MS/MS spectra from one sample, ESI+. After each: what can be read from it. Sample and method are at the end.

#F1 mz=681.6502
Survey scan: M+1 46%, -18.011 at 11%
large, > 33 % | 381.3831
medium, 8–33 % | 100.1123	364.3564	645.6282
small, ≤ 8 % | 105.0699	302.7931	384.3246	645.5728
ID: The ion is C42H85N2O4+. Eluted at 1413 s. Collision energy 30.

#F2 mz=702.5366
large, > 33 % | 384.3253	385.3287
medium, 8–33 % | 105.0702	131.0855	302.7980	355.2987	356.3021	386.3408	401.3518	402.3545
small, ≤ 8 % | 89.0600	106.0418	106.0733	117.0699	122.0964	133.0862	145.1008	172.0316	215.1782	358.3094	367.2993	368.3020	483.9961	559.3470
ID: Unassigned. The spectrum may be mixed. Eluted at 1416 s. Collision energy 30.

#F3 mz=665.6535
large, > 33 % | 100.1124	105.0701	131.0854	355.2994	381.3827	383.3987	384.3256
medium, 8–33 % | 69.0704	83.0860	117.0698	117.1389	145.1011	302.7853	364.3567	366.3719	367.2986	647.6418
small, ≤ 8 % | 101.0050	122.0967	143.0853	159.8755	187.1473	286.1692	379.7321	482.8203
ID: Likely formula C42H84N2O3 ([M+H]+, ion C42H85N2O3+). The spectrum may be mixed. Eluted at 1412 s. Collision energy 30.

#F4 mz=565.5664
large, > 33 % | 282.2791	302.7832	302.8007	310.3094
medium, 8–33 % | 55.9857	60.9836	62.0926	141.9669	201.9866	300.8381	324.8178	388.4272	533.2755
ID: The ion is C36H73N2O2+. A better scan would help confirm this. Some main peaks are unassigned, so the spectrum may be mixed. The spectrum may be mixed. Eluted at 1415 s. Collision energy 30.

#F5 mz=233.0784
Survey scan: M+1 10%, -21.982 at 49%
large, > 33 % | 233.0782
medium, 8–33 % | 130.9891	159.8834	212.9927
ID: The ion is C11H14NaO4+. This ion alone may not settle the call. Eluted at 1410 s. Collision energy 30.

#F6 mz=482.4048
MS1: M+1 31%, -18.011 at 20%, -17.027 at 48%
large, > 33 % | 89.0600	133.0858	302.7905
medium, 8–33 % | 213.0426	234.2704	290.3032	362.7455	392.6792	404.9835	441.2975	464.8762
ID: No confident match or formula. Eluted at 1416 s. Collision energy 30.

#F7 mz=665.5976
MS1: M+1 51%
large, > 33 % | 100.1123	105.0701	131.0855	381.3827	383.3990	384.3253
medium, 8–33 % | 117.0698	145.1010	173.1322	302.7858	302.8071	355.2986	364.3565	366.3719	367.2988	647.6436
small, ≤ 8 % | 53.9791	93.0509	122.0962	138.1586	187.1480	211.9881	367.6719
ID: Not annotated. Eluted at 1413 s. Collision energy 30.

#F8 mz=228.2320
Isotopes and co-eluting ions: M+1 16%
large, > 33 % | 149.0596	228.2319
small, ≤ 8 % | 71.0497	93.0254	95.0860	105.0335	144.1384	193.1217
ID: Unknown. Eluted at 1415 s. Collision energy 30.

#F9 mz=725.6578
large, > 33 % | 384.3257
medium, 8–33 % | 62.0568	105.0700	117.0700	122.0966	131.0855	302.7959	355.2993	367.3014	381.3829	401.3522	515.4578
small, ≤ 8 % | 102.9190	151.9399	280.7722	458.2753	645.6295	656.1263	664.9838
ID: Not annotated. The spectrum may be mixed. Eluted at 1416 s. Collision energy 30.

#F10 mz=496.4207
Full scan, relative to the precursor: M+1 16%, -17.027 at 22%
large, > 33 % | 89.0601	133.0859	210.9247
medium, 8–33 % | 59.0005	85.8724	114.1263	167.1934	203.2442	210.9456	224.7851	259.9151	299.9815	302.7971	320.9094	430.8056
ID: Unknown. Eluted at 1416 s. Collision energy 30.

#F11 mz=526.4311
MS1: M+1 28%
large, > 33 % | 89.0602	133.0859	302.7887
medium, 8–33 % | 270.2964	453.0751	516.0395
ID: Unknown. Eluted at 1416 s. Collision energy 30.

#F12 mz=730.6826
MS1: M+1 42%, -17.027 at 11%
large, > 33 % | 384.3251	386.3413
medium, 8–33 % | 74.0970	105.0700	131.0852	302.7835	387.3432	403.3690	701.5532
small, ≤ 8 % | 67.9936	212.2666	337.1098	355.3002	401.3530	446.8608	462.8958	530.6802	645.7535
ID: Not annotated. Eluted at 1417 s. Collision energy 30.

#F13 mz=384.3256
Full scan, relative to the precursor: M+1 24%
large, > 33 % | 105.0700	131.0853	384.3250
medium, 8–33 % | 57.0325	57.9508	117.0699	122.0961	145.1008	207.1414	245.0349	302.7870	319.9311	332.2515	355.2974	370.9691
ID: Ion formula probably C26H42NO+. May be an in-source fragment. Eluted at 1417 s. Collision energy 30.
Annotated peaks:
384.3250: C26H42NO+ precursor
145.1008: C11H13+
131.0853: C10H11+
122.0961: C8H12N+
117.0699: C9H9+
105.0700: C8H9+

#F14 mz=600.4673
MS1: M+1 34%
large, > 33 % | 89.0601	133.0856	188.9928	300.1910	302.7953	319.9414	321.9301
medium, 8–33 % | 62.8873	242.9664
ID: Tentatively Polidocanol, CCCCCCCCCCCCOCCOCCOCCOCCOCCOCCOCCOCCOCCO or a related isomer (C30H62O10, [M+NH4]+). Eluted at 1410 s. Collision energy 30.

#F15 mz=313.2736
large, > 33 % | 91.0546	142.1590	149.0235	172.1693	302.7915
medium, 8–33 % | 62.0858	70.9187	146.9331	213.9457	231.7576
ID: No confident match or formula. The spectrum may be mixed. Eluted at 1410 s. Collision energy 30.

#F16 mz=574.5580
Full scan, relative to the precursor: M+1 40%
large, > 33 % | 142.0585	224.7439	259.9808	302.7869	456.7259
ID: Reads as inorganic or metal-containing ion. Eluted at 1415 s. Collision energy 30.

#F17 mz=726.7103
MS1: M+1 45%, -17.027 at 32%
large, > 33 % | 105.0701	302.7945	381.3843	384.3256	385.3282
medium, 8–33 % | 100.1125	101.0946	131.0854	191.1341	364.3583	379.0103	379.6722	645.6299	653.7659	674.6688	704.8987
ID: No confident match or formula. Eluted at 1412 s. Collision energy 30.

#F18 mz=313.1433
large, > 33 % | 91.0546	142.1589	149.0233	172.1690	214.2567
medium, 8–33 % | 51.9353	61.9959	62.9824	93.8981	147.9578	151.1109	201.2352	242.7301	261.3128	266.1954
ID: Unassigned. The spectrum may be mixed. Eluted at 1411 s. Collision energy 30.

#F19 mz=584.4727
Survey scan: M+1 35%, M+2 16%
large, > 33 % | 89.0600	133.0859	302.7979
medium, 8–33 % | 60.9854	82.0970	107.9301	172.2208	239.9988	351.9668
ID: Ion formula probably C30H66NO9+. Some main peaks are unassigned, so the spectrum may be mixed. Eluted at 1411 s. Collision energy 30.

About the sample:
Instrument: Thermo Q Exactive HF-X Orbitrap
Run type: pooled QC
Method: data-dependent MS2, positive mode
Run details: chromatography: Reversed phase; Thermo Accucore C30 (150 x 2.1mm,2.6um); material: Hep3B Cells
Dataset: Hep3B PNPLA3 wild type and PNPLA3(I148M) lipidomics
Repository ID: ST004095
